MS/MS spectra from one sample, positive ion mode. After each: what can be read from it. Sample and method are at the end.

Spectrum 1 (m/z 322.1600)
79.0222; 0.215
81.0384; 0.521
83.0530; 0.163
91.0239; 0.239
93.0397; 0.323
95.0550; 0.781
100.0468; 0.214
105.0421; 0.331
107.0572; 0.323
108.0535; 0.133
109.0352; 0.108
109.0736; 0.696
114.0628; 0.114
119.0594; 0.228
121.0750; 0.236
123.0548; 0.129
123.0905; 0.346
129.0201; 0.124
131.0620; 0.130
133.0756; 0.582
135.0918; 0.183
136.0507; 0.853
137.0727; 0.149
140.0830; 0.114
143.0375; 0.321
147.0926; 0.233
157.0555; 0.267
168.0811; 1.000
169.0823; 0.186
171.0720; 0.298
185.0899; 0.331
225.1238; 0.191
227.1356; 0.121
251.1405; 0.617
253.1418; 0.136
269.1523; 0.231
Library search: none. Formula: undetermined. Low-mass fragments fit 135.0918 C8H11N2+. RT 168 s.

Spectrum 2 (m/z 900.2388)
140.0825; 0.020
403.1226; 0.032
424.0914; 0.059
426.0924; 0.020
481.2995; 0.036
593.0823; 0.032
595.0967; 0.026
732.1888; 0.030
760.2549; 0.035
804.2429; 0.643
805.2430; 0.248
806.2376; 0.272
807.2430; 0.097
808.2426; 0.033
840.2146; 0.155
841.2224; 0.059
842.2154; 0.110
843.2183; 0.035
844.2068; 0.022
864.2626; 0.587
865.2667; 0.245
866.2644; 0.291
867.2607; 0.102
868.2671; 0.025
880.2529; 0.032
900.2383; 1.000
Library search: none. Formula: undetermined. Neutral losses: HCl to 864.2626, C2H4O2 to 840.2146. RT 169 s.

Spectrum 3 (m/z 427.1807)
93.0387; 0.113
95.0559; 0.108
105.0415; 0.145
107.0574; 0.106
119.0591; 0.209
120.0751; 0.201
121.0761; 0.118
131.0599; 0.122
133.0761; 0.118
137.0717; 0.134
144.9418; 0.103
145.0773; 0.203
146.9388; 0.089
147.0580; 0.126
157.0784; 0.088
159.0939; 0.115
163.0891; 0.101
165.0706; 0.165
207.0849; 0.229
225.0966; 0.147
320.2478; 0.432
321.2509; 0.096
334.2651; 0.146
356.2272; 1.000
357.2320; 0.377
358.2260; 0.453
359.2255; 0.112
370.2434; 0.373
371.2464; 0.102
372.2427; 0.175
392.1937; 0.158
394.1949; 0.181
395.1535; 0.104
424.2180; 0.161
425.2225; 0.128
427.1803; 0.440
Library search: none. Formula: undetermined. Neutral losses: CH4O to 395.1535. Low-mass fragments fit 133.0761 C8H9N2+, 131.0599 C8H7N2+, 121.0761 C7H9N2+. RT 182 s.

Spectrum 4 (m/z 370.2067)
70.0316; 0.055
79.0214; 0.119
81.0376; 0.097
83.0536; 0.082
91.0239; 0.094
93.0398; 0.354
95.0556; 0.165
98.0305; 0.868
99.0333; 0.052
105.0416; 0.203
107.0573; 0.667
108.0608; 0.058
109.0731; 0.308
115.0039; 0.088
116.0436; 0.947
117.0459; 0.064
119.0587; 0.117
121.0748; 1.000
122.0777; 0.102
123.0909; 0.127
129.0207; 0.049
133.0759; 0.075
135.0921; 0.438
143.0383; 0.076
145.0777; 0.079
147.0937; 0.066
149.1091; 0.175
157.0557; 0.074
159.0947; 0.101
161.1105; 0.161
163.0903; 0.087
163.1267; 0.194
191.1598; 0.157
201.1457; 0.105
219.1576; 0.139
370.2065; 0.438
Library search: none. Formula: undetermined. Low-mass fragments fit 135.0921 C8H11N2+, 133.0759 C8H9N2+. RT 183 s.

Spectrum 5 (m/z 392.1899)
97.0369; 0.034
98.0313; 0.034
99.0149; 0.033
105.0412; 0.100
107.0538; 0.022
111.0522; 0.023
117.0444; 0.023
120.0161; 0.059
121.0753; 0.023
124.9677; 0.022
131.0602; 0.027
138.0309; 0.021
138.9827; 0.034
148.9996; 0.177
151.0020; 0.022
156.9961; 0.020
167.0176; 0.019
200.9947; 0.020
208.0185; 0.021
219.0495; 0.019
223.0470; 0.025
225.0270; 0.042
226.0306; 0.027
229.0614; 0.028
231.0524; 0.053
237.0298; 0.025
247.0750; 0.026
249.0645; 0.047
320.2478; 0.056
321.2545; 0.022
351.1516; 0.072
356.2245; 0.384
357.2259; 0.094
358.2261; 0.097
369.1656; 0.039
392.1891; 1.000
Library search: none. Formula: undetermined. Low-mass fragments fit 131.0602 C8H7N2+, 117.0444 C7H5N2+. RT 189 s.

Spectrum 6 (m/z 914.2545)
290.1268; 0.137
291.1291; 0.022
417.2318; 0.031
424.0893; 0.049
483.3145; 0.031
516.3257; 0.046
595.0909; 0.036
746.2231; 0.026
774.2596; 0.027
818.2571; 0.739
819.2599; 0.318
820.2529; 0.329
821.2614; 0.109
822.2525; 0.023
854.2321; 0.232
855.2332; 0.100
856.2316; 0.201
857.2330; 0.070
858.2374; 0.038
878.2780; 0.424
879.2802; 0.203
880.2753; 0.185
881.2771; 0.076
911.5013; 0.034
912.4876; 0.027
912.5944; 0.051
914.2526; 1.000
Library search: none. Formula: undetermined. Neutral losses: HCl to 878.2780, C2H4O2 to 854.2321. RT 189 s.

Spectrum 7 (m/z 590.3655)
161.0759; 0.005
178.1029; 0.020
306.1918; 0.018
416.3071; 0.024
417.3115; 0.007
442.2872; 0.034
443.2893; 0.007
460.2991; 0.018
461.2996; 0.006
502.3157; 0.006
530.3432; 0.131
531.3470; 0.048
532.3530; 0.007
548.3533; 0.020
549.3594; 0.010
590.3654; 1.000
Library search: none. Formula: undetermined. Neutral losses: C2H2O to 548.3533, C2H4O2 to 530.3432. RT 192 s.

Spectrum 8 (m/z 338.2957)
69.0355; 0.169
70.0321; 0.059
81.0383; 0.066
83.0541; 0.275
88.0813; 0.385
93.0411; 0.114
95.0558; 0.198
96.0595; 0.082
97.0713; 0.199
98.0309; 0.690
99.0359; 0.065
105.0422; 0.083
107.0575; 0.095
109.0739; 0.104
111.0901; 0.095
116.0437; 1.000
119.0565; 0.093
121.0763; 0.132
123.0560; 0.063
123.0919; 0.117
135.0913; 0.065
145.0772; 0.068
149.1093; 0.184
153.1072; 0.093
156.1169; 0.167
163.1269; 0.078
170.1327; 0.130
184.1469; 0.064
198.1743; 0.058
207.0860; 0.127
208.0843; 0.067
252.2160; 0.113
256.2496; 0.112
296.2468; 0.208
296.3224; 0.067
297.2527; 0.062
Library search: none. Formula: undetermined. Low-mass fragments fit 135.0913 C8H11N2+, 123.0919 C7H11N2+, 121.0763 C7H9N2+. RT 194 s.

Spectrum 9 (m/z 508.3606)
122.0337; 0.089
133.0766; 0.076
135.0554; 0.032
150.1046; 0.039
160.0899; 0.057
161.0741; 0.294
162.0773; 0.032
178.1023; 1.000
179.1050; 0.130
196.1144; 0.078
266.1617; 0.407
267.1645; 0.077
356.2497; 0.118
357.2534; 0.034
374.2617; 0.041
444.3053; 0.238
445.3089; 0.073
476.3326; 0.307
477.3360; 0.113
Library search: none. Formula: undetermined. Neutral losses: CH4O to 476.3326. Low-mass fragments fit 133.0766 C8H9N2+. RT 203 s.

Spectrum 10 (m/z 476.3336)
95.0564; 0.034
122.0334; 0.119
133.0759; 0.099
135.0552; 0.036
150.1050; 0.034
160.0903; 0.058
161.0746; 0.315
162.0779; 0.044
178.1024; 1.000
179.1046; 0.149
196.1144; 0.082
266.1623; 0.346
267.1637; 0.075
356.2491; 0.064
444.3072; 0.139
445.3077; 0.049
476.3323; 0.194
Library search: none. Formula: undetermined. Neutral losses: CH4O to 444.3072. Low-mass fragments fit 133.0759 C8H9N2+. RT 208 s.

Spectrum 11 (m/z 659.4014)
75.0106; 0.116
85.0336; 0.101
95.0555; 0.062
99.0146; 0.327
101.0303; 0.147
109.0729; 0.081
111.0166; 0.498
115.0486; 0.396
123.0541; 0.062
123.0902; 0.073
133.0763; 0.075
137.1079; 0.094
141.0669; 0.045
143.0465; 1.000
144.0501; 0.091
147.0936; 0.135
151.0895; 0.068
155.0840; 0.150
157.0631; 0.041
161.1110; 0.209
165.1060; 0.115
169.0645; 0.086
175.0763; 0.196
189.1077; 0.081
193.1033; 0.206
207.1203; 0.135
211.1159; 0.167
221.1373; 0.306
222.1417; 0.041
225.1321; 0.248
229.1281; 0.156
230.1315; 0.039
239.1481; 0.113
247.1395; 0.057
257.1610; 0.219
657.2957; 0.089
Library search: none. Formula: undetermined. Low-mass fragments fit 137.1079 C8H13N2+, 133.0763 C8H9N2+. RT 219 s.

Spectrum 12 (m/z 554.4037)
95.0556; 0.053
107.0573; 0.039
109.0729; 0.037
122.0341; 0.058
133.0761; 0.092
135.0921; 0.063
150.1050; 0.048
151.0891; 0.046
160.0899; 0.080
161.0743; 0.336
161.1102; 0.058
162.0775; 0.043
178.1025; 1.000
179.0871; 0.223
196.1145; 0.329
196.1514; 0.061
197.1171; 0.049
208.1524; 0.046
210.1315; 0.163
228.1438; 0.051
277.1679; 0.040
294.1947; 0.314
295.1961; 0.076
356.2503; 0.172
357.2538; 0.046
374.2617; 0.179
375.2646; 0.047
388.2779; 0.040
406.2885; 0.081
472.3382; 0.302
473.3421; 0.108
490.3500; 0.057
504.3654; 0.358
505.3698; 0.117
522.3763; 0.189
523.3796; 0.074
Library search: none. Formula: undetermined. Neutral losses: CH4O to 522.3763. Low-mass fragments fit 135.0921 C8H11N2+, 133.0761 C8H9N2+. RT 224 s.

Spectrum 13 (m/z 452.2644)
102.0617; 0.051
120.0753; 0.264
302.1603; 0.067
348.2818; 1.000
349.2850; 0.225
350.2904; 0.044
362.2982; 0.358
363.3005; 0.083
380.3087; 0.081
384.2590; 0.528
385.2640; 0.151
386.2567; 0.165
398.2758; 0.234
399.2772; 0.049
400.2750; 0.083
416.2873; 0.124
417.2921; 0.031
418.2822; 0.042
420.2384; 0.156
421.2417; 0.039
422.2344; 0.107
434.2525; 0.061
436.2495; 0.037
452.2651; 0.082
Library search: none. Formula: undetermined. Neutral losses: CH4O to 420.2384, HCl to 416.2873. RT 231 s.

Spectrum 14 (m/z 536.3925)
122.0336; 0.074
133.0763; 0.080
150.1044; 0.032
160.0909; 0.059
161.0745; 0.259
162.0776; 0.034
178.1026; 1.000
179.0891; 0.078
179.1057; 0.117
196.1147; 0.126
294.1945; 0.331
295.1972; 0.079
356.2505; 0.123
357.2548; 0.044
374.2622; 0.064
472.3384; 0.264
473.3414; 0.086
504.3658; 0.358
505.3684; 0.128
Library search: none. Formula: undetermined. Neutral losses: CH4O to 504.3658. Low-mass fragments fit 133.0763 C8H9N2+. RT 252 s.

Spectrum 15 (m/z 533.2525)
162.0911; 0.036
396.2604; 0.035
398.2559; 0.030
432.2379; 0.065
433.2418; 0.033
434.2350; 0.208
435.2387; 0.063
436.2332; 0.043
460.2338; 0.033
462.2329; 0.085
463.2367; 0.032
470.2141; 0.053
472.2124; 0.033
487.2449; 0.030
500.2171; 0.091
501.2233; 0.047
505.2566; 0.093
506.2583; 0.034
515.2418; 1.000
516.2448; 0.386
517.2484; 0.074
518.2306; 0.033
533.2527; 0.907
Best ion formula, uncertain: C33H33N4O3+. RT 293 s.

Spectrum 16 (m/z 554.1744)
73.0134; 0.085
91.0273; 0.032
167.0350; 0.039
207.0148; 0.102
223.0474; 0.886
224.0486; 0.185
225.0273; 0.524
226.0273; 0.106
227.0241; 0.065
266.9856; 0.143
267.9863; 0.035
268.9674; 0.046
281.0388; 0.204
282.0402; 0.053
283.0348; 0.035
284.9976; 0.536
285.9979; 0.145
286.9954; 0.079
297.0703; 0.063
299.0507; 0.692 <C14H16ClO3S+>
300.0512; 0.200
301.0490; 0.101 <C14H10ClN4O2+>
303.0091; 0.065
355.0616; 1.000
356.0618; 0.354 <C18H15ClN3OS+>
357.0596; 0.198 <C19H16ClNO2S+•>
358.0607; 0.039
359.0208; 0.079
371.0931; 0.154
372.0933; 0.060 <C19H19ClN3OS+>
373.0775; 0.048 <C19H18ClN2O2S+>
Best ion formula, uncertain: C26H29ClN7O3S+. Another ion of the same compound would help confirm this. Estimated probability 0.57. RT 301 s.

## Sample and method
Sample origin: Moorena bouillonii
Instrument: impact HD
Study design: Crude extracts of field-collected -cultured Moorena bouillonii and related Lyngbya cyanobacteria from many tropical sites were profiled by LC-MS/MS for molecular networking. Samples include QC and analysis blanks; sites include shrimp-associated and non-associated collections.
Latitude and longitude as deposited: 13.44 N, 144.64 E
Material: cyanobacterial biomass
Extract: dichloromethane-methanol (2:1)
Setting: Guam
Shrimp association: shrimp
Study: Moorena bouillonii extracts
MassIVE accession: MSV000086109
